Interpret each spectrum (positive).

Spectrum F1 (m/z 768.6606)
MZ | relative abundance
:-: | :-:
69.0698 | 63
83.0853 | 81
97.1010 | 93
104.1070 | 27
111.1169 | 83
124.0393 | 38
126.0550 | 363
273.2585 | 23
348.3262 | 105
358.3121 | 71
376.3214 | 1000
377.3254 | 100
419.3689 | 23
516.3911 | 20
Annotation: Ion formula probably C48H86N3O4+. (p = 0.57). RT 22.5 min.
Peak formulas, by exact mass: 69.0698 = C5H9+ | 83.0853 = C6H11+ | 97.1010 = C7H13+ | 111.1169 = C8H15+ | 126.0550 = C6H8NO2+ | 348.3262 = C23H42NO+ | 376.3214 = C24H42NO2+

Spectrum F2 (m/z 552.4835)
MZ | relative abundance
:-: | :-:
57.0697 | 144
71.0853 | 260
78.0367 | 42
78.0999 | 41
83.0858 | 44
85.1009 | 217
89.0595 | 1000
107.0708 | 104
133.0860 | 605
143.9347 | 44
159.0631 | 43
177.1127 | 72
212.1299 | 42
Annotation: [M+NH4]+ of C30H62O7; a weak lead is CCCCCCCCCCCCCCCCCCOCCOCCOCCOCCOCCOCCO or something close to it. (p = 0.65). RT 22.5 min.
Peak formulas, by exact mass: 57.0697 = C4H9+ | 71.0853 = C5H11+ | 83.0858 = C6H11+ | 85.1009 = C6H13+ | 107.0708 = C4H11O3+
Ranked candidates for C30H62O7 [M+NH4]+: CCCCCCCCCCCCCCCCCCOCCOCCOCCOCCOCCOCCO 65% | something else 35%

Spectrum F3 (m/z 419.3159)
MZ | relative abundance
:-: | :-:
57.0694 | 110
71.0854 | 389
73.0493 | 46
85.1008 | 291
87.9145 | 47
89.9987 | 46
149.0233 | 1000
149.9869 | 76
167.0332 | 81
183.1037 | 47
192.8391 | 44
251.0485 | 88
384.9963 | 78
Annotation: Tentative formulas, best first: C26H43O4+ (score 0.86, explains 53%). If right, neutral C26H42O4, [M+H]+. Under C26H43O4+: fragments: 167.0332 C8H7O4+, 149.0233 C8H5O3+, 85.1008 C6H13+, 71.0854 C5H11+, 57.0694 C4H9+. RT 22.5 min.

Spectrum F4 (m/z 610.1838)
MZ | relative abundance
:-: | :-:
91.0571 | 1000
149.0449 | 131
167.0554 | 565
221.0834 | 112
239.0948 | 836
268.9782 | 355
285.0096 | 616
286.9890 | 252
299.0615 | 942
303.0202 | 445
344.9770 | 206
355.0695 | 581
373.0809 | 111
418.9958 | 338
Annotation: Likely siloxane background ion. (p = 0.95). RT 22.5 min.

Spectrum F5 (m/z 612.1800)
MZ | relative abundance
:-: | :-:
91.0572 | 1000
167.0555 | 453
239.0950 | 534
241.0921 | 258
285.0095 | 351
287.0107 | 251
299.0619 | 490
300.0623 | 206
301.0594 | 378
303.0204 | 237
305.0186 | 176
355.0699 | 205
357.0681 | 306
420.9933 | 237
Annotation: Likely siloxane background ion. This scan alone may not settle the call. (p = 0.93). RT 22.6 min.

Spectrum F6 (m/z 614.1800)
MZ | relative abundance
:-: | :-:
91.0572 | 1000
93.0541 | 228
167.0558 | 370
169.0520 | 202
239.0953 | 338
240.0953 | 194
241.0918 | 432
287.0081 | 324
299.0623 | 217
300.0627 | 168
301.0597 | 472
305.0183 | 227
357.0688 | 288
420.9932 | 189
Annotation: By mass alone: 167.0558 C6H7N4O2+, 93.0541 C3H9O3+. RT 22.6 min.

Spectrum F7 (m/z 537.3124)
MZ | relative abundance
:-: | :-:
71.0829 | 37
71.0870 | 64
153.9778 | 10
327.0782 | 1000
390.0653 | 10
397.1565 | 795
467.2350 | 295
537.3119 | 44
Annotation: Likely formula C33H45O4P ([M+H]+, ion C33H46O4P+). (p = 0.77). RT 22.7 min.
Peak formulas, by exact mass: 327.0782 = C18H16O4P+ | 397.1565 = C23H26O4P+ loss of C10H20 | 467.2350 = C28H36O4P+ loss of C5H10 | 537.3119 = precursor
Ranked candidates for C33H45O4P [M+H]+: tris[4-(2-methylbutan-2-yl)phenyl] phosphate, CCC(C)(C)c1ccc(OP(=O)(Oc2ccc(C(C)(C)CC)cc2)Oc2ccc(C(C)(C)CC)cc2)cc1 49% | tris[2-(2-methylbutan-2-yl)phenyl] phosphate, CCC(C)(C)c1ccccc1OP(=O)(Oc1ccccc1C(C)(C)CC)Oc1ccccc1C(C)(C)CC 5% | something else 46%

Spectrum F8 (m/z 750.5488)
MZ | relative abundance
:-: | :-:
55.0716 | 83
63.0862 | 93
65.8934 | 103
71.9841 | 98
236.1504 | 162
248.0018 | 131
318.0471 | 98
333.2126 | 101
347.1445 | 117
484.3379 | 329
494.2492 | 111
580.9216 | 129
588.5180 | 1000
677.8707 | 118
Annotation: A weak lead: HexCer 35:2;O3, C41H77NO9, [M+Na]+. This scan alone may not settle the call. (p = 0.55). RT 22.8 min.
Peak formulas, by exact mass: 248.0018 = C5H7NNaO9+ | 588.5180 = C34H70NO6+ loss of C7H7NaO3

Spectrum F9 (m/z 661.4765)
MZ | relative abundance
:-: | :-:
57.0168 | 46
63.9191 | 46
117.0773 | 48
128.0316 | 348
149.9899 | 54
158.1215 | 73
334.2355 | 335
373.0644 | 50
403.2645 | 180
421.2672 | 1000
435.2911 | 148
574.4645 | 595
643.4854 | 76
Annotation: [M+Na]+ of C36H66N2O7; a weak lead is CC(C)CCCCCCCC=CCCC(=O)OC(CCCCCCCCCCC(C)C)CC(=O)NCC(=O)NC(CO)C(=O)O or something close to it. (p = 0.53). RT 22.8 min.
Peak formulas, by exact mass: 128.0316 = C3H7NNaO3+ | 334.2355 = C18H33NNaO3+ | 421.2672 = C21H38N2NaO5+
Ranked candidates for C36H66N2O7 [M+Na]+: CC(C)CCCCCCCC=CCCC(=O)OC(CCCCCCCCCCC(C)C)CC(=O)NCC(=O)NC(CO)C(=O)O 53% | CCCCCC=CCCCCCCCC(=O)OC(CCCCCCCC)CCCCCCC(=O)NCC(=O)NC(CO)C(=O)O 9% | something else 38%

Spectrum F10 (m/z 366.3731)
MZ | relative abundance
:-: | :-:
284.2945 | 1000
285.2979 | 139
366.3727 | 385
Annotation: [M+H]+ of C24H47NO; a weak lead is N-cyclohexyloctadecanamide, CCCCCCCCCCCCCCCCCC(=O)NC1CCCCC1 or something close to it. (p = 0.66). RT 22.9 min.
Peak formulas, by exact mass: 284.2945 = C18H38NO+ loss of C6H10 | 366.3727 = precursor
Ranked candidates for C24H47NO [M+H]+: N-cyclohexyloctadecanamide, CCCCCCCCCCCCCCCCCC(=O)NC1CCCCC1 66% | something else 34%

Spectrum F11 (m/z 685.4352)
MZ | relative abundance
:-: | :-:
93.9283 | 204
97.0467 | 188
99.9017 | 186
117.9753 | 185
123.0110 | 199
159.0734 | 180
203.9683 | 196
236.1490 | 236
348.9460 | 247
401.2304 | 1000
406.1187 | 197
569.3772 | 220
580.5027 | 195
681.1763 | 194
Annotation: Composition C42H63NaO4P+; not identified further. This ion alone may not settle the call. RT 22.9 min.

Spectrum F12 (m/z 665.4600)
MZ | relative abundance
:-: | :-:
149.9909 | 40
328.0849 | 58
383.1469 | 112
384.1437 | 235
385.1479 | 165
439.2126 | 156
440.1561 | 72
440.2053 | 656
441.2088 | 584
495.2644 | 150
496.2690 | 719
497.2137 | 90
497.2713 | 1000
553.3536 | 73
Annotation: Composition C42H64O4P+; not identified further. What was isolated is the M+2 isotope of that ion. RT 23.0 min.

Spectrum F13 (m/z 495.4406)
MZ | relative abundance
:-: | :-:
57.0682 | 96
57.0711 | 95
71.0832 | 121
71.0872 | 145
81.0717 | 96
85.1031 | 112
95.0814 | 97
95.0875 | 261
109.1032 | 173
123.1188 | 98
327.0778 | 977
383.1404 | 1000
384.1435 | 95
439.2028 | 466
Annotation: Composition C31H59O4+; not identified further. This scan alone may not settle the call. Much of the strong signal is not assigned to this ion. RT 23.0 min.

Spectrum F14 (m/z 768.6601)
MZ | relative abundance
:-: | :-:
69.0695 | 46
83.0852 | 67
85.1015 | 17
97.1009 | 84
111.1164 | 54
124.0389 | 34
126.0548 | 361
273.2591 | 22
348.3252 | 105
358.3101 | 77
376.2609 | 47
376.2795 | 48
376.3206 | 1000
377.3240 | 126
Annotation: Ion formula probably C48H86N3O4+. (p = 0.57). RT 23.1 min.
Peak formulas, by exact mass: 69.0695 = C5H9+ | 83.0852 = C6H11+ | 97.1009 = C7H13+ | 111.1164 = C8H15+ | 126.0548 = C6H8NO2+ | 348.3252 = C23H42NO+ | 358.3101 = C24H40NO+ | 376.3206 = C24H42NO2+

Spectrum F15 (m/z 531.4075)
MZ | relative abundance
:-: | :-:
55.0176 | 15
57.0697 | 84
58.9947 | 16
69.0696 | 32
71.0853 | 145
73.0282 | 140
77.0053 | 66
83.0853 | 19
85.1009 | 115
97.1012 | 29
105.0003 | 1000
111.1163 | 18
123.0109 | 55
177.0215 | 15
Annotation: Likely CCCCCCCCCCCCOC(=O)CCSCCC(=O)OCCCCCCC(O)CCCCC or a close isomer (C30H58O5S, [M+H]+). (p = 0.87). RT 23.2 min.
Peak formulas, by exact mass: 57.0697 = C4H9+ | 71.0853 = C5H11+ | 73.0282 = C3H5O2+ | 77.0053 = C2H5OS+ | 85.1009 = C6H13+ | 105.0003 = C3H5O2S+ | 123.0109 = C3H7O3S+
Ranked candidates for C30H58O5S [M+H]+: Didodecyl 3,3'-sulphinylbispropionate, CCCCCCCCCCCCOC(=O)CC[S+]([O-])CCC(=O)OCCCCCCCCCCCC 30% | CCCCCCCCCCCCOC(=O)CCSCCC(=O)OCCCCCCC(O)CCCCC 5% | CCCCCCCCCCCCOC(=O)CCSCC(O)C(=O)OCCCCCCCCCCCC 4% | CC(C)CCCCCCCCCOC(=O)CC[S+]([O-])CCC(=O)OCCCCCCCCCC(C)C (in silico) 3% | CCCCCCCCCCCCOC(=O)CCSCCC(=O)OCCCCCCCCCCCCO (in silico) 3% | something else 55%

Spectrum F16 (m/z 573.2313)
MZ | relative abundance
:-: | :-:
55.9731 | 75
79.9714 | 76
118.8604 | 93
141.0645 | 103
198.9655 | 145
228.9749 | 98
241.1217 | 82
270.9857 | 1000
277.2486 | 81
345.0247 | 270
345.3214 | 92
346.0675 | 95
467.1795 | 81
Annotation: Ion formula probably C28H38NaO11+. This scan alone may not settle the call. (p = 0.70). RT 23.3 min.
Peak formulas, by exact mass: 241.1217 = C16H17O2+

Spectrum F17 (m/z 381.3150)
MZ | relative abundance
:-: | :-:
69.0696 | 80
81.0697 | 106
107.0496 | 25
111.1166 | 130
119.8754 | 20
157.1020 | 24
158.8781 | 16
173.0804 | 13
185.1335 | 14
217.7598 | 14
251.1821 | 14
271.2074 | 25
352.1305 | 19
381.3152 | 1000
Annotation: Tentative formulas, best first: C27H41O+ (score 0.85, explains 44%). Under C27H41O+: fragment formulas: 157.1020 C12H13+, 111.1166 C8H15+, 107.0496 C7H7O+, 81.0697 C6H9+, 69.0696 C5H9+. RT 23.3 min.

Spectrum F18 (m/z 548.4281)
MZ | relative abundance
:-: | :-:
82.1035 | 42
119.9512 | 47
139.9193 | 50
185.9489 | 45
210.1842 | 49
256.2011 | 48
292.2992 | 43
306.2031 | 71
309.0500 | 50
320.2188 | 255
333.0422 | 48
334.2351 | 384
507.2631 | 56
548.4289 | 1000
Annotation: Likely formula C31H59NO5 ([M+Na]+, ion C31H59NNaO5+). This scan alone may not settle the call. (p = 0.80). RT 23.4 min.
Peak formulas, by exact mass: 210.1842 = C13H24NO+ | 292.2992 = C20H38N+ | 306.2031 = C16H29NNaO3+ | 320.2188 = C17H31NNaO3+ | 334.2351 = C18H33NNaO3+ | 548.4289 = precursor
Ranked candidates for C31H59NO5 [M+Na]+: 2-(8-tridecanoyloxyhexadecanoylamino)acetic acid, CCCCCCCCCCCCC(=O)OC(CCCCCCCC)CCCCCCC(=O)NCC(=O)O 6% | 2-(8-tetradecanoyloxypentadecanoylamino)acetic acid, CCCCCCCCCCCCCC(=O)OC(CCCCCCC)CCCCCCC(=O)NCC(=O)O 3% | CCCCCCCCCCCCCC(CC(=O)NCC(=O)O)OC(=O)CCCCCCCCCCCC (in silico) 3% | something else 88%

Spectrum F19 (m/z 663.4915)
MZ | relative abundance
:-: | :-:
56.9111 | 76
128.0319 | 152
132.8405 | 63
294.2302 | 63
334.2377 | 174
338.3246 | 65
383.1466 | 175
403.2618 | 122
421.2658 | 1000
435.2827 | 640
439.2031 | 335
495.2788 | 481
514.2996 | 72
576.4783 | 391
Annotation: [M+Na]+ of C36H68N2O7; a weak lead is Topostin D (D640), CCCCCCCCCCCCCC(CC(=O)NCC(=O)NC(CO)C(=O)O)OC(=O)CCCCCCCCCCCC(C)C or something close to it. This scan alone may not settle the call. (p = 0.52). RT 23.4 min.
Peak formulas, by exact mass: 128.0319 = C3H7NNaO3+ | 334.2377 = C20H32NO3+ | 421.2658 = C21H38N2NaO5+ | 435.2827 = C22H40N2NaO5+
Ranked candidates for C36H68N2O7 [M+Na]+: CC(C)CCCCCCCCCCCC(=O)OC(CCCCCCCCCCC(C)C)CC(=O)NCC(=O)NC(CO)C(=O)O 30% | NAGlySer 15:0/16:0, CCCCCCCCCCCCCCC(=O)OC(CCCCCCCC)CCCCCCC(=O)NCC(=O)NC(CO)C(=O)O 7% | Topostin D (D640), CCCCCCCCCCCCCC(CC(=O)NCC(=O)NC(CO)C(=O)O)OC(=O)CCCCCCCCCCCC(C)C 6% | CCCCCCCCCCCCCC(=O)OC(CCCCCCCC)CCCCCCCC(=O)NCC(=O)NC(CO)C(=O)O 6% | CC(C)CCCCCCCCCCCC(CC(=O)NCC(=O)NC(CO)C(=O)O)OC(=O)CCCCCCCCCCC(C)C (in silico) 5% | something else 46%

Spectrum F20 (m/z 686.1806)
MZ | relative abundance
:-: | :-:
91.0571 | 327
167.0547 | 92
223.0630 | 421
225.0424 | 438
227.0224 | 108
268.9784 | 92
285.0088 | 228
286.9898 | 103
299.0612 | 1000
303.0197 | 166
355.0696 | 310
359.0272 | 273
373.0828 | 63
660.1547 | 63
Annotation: Likely siloxane background ion. (p = 0.95). RT 23.4 min.

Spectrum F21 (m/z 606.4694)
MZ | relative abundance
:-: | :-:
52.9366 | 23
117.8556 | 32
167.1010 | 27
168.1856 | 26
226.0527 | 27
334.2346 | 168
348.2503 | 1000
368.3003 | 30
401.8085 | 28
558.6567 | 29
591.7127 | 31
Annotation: Ion formula probably C34H65NNaO6+. This ion alone may not settle the call. (p = 0.84). RT 23.4 min.
Peak formulas, by exact mass: 334.2346 = C18H33NNaO3+ | 348.2503 = C19H35NNaO3+

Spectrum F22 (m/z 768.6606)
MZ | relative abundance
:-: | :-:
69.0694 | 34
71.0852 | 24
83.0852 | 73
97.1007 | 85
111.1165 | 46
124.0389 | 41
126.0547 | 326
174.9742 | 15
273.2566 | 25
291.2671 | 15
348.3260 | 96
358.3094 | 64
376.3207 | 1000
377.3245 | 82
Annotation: Ion formula probably C48H86N3O4+. (p = 0.57). RT 23.4 min.
Peak formulas, by exact mass: 83.0852 = C6H11+ | 97.1007 = C7H13+ | 111.1165 = C8H15+ | 124.0389 = C6H6NO2+ | 126.0547 = C6H8NO2+ | 348.3260 = C23H42NO+ | 358.3094 = C24H40NO+ | 376.3207 = C24H42NO2+

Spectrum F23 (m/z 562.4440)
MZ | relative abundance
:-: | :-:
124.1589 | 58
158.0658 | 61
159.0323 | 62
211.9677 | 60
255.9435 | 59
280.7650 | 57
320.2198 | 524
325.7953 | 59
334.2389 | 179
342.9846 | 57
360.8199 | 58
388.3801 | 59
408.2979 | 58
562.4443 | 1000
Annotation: Composition C32H61NNaO5+; not identified further. This scan alone may not settle the call. RT 23.5 min.

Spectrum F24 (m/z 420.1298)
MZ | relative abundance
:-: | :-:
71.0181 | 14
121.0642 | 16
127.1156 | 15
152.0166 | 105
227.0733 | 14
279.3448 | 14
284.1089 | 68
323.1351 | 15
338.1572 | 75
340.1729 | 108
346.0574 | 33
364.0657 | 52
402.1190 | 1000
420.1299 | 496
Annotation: Likely formula C21H25NO4S2 ([M+H]+, ion C21H26NO4S2+). (p = 0.77). RT 23.5 min.
Peak formulas, by exact mass: 152.0166 = C7H6NOS+ | 338.1572 = C21H24NOS+ loss of H2O3S | 340.1729 = C21H26NOS+ loss of SO3 | 402.1190 = C21H24NO3S2+ loss of H2O | 420.1299 = precursor

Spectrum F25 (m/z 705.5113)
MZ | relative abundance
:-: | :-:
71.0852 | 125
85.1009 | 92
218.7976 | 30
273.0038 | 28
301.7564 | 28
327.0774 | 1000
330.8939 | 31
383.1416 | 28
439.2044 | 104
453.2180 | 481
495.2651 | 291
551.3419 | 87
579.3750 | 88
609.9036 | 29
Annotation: By mass alone: 85.1009 C6H13+, 71.0852 C5H11+. RT 23.5 min.

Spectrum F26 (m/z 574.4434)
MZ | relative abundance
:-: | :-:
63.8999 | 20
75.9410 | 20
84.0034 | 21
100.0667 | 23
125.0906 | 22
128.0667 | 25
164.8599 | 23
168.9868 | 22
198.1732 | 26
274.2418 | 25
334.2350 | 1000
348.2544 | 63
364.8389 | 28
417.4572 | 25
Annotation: Ion formula probably C33H61NNaO5+. This scan alone may not settle the call. (p = 0.79). RT 23.6 min.
Peak formulas, by exact mass: 334.2350 = C18H33NNaO3+ | 348.2544 = C21H34NO3+

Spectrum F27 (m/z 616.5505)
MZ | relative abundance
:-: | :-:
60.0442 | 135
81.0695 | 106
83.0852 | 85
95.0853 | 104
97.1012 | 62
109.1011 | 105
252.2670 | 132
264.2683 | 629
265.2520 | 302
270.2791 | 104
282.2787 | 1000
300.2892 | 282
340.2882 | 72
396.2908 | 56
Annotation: A weak lead: Cer 36:0;O5, C36H73NO6, [M+H]+. (p = 0.86). RT 23.7 min.
Peak formulas, by exact mass: 60.0442 = C2H6NO+ | 81.0695 = C6H9+ | 83.0852 = C6H11+ | 95.0853 = C7H11+ | 97.1012 = C7H13+ | 109.1011 = C8H13+ | 264.2683 = C18H34N+ | 265.2520 = C18H33O+ | 270.2791 = C17H36NO+ | 282.2787 = C18H36NO+ | 300.2892 = C18H38NO2+

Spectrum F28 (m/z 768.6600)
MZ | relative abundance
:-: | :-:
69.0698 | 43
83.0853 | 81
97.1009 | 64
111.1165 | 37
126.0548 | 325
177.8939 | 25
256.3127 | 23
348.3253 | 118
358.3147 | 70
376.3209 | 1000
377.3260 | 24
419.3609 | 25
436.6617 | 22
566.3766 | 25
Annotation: Ion formula probably C48H86N3O4+. (p = 0.57). RT 23.8 min.
Peak formulas, by exact mass: 69.0698 = C5H9+ | 83.0853 = C6H11+ | 97.1009 = C7H13+ | 126.0548 = C6H8NO2+ | 348.3253 = C23H42NO+ | 376.3209 = C24H42NO2+

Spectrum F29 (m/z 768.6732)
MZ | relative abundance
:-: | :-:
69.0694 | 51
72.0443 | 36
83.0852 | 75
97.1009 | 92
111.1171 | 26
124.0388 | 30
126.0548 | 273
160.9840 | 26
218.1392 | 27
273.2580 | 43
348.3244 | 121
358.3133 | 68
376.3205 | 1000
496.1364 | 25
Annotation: By mass alone: 126.0548 C6H8NO2+, 97.1009 C7H13+, 83.0852 C6H11+, 69.0694 C5H9+. RT 23.9 min.

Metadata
Source given for the study: environmental samples
Mass spectrometer: Q Exactive
Study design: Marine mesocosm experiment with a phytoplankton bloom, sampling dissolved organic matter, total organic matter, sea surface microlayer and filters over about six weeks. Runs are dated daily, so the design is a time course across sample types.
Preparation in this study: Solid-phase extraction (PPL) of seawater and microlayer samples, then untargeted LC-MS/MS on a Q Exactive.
Extract: solid-phase extraction (PPL)
Material: total organic matter
Setting: seaspray mesocosm
Project: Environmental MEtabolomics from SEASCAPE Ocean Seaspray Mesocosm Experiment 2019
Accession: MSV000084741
